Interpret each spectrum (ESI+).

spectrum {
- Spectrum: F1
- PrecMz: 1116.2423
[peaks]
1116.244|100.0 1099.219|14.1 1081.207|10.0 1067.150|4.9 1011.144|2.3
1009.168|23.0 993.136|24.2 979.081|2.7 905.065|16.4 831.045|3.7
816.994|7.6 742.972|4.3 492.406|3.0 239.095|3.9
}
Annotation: Mass differences fit NH3 to 1099.219, H2O + NH3 to 1081.207. No confident formula. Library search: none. Eluted at 8.9 min.

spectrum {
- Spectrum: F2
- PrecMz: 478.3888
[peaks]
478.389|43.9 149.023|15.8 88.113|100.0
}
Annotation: Tentative composition C29H52NO4+. A better scan would help confirm this. Eluted at 8.9 min.

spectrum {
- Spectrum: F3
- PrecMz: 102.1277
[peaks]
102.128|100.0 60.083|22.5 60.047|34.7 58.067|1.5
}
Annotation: Tentative composition C6H16N+. Eluted at 8.8 min.

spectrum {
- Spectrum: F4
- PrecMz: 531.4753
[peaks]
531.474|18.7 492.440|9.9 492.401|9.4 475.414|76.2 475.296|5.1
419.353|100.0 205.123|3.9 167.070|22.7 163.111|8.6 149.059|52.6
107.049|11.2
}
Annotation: Likely Irganox 1076, CCCCCCCCCCCCCCCCCCOC(=O)CCc1cc(C(C)(C)C)c(O)c(C(C)(C)C)c1 or a close isomer (C35H62O3, [M+H]+). Likely class: Fatty Acyls. Estimated probability 0.76. Eluted at 8.2 min.
Possible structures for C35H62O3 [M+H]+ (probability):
- 0.76 Irganox 1076, CCCCCCCCCCCCCCCCCCOC(=O)CCc1cc(C(C)(C)C)c(O)c(C(C)(C)C)c1
- 0.24 other
Annotated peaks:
- 531.474 = C35H63O3+ (precursor)
- 475.414 = C31H55O3+ loss of C4H8
- 419.353 = C27H47O3+
- 167.070 = C9H11O3+
- 163.111 = C11H15O+
- 149.059 = C9H9O2+
- 107.049 = C7H7O+

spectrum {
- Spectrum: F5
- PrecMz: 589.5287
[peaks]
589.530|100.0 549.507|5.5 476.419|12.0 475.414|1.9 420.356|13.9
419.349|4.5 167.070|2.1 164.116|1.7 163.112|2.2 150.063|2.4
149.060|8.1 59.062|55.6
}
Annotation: The ion is C37H69N2O3+. This ion alone may not settle the call. Eluted at 8.2 min.

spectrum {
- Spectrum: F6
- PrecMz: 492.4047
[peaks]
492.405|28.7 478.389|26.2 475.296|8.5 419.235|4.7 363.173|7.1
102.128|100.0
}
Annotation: Tentative composition C30H54NO4+. Estimated probability 0.50. Eluted at 8.9 min.
Annotated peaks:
- 492.405 = C30H54NO4+ (precursor)
- 478.389 = C29H52NO4+ loss of CH2
- 102.128 = C6H16N+

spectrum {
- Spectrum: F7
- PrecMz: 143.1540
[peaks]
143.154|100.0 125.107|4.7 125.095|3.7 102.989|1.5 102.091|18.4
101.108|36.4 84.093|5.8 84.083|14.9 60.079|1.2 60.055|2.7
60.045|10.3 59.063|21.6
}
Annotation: Tentative composition C8H19N2+. This ion alone may not settle the call. Eluted at 8.5 min.

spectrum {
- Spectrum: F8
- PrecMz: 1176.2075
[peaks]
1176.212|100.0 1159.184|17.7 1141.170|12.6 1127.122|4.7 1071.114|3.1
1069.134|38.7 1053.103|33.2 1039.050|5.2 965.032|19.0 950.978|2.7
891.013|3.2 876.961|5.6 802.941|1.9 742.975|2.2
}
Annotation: Mass differences fit NH3 to 1159.184, H2O + NH3 to 1141.170. No confident formula. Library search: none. Eluted at 8.7 min.

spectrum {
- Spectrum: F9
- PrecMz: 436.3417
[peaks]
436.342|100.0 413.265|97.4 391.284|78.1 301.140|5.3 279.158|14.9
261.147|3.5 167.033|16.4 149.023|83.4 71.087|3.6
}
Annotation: Ion C26H46NO4+, likely [M+NH4]+ of C26H42O4; structure open. A better scan would help confirm this. Estimated probability 0.76. Eluted at 9.0 min.
Annotated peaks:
- 436.342 = C26H46NO4+ (precursor)
- 391.284 = C24H39O4+ loss of C2H7N
- 279.158 = C16H23O4+
- 167.033 = C8H7O4+
- 149.023 = C8H5O3+

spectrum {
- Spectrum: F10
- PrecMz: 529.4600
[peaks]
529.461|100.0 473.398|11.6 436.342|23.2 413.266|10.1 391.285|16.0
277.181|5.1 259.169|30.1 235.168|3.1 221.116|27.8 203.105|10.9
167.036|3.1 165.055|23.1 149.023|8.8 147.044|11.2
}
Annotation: Tentatively CCCCCCCCCCCCCCCCCCOC(=O)C=Cc1cc(C(C)(C)C)c(O)c(C(C)(C)C)c1 or a related isomer (C35H60O3, [M+H]+). Estimated probability 0.62. Eluted at 8.5 min.
Possible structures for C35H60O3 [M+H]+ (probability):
- 0.62 CCCCCCCCCCCCCCCCCCOC(=O)C=Cc1cc(C(C)(C)C)c(O)c(C(C)(C)C)c1
- 0.38 other
Annotated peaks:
- 529.461 = C35H61O3+ (precursor)
- 473.398 = C31H53O3+ loss of C4H8
- 277.181 = C17H25O3+
- 259.169 = C17H23O2+
- 221.116 = C13H17O3+
- 165.055 = C9H9O3+
- 149.023 = C8H5O3+
- 147.044 = C9H7O2+

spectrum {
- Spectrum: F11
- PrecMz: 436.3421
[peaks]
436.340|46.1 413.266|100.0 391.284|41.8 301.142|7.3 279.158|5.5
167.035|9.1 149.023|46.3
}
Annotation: The ion is C26H46NO4+. A better scan would help confirm this. Eluted at 8.4 min.

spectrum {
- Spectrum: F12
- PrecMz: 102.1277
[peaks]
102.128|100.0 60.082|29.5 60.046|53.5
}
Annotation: Tentative composition C6H16N+. Eluted at 8.4 min.

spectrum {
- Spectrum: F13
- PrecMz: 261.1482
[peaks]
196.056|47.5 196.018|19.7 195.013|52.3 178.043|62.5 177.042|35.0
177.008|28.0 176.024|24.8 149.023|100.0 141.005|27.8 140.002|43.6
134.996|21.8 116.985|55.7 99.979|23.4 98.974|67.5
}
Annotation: Tentative composition C16H21O3+. This ion alone may not settle the call. Much of the strong signal is not assigned to this ion. Eluted at 8.9 min.

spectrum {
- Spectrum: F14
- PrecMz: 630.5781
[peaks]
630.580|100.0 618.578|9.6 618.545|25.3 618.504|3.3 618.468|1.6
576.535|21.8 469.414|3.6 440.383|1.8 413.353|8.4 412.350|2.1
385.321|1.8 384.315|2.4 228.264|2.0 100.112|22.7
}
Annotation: The ion is C39H77NNaO3+. A better scan would help confirm this. Eluted at 8.3 min.

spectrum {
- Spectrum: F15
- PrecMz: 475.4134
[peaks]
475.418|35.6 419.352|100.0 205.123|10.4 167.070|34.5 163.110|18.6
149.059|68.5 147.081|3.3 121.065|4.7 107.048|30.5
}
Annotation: Tentatively octadecyl 3-(3-tert-butyl-4-hydroxyphenyl)propanoate, CCCCCCCCCCCCCCCCCCOC(=O)CCc1ccc(O)c(C(C)(C)C)c1 or a related isomer (C31H54O3, [M+H]+). Estimated probability 0.58. Eluted at 8.2 min.
Possible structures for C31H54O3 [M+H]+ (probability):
- 0.58 octadecyl 3-(3-tert-butyl-4-hydroxyphenyl)propanoate, CCCCCCCCCCCCCCCCCCOC(=O)CCc1ccc(O)c(C(C)(C)C)c1
- 0.06 tetradecyl 3-(3,5-ditert-butyl-4-hydroxyphenyl)propanoate, CCCCCCCCCCCCCCOC(=O)CCc1cc(C(C)(C)C)c(O)c(C(C)(C)C)c1
- 0.04 octadecan-2-yl 3-(3-tert-butyl-4-hydroxyphenyl)propanoate, CCCCCCCCCCCCCCCCC(C)OC(=O)CCc1ccc(O)c(C(C)(C)C)c1
- 0.04 octadecyl 3-(2-tert-butyl-4-hydroxyphenyl)propanoate, CCCCCCCCCCCCCCCCCCOC(=O)CCc1ccc(O)cc1C(C)(C)C
- 0.28 other
Annotated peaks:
- 475.418 = C31H55O3+ (precursor)
- 419.352 = C27H47O3+ loss of C4H8
- 205.123 = C13H17O2+
- 167.070 = C9H11O3+
- 121.065 = C8H9O+
- 107.048 = C7H7O+

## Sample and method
Run type: standard
Material: lipid standards
Project: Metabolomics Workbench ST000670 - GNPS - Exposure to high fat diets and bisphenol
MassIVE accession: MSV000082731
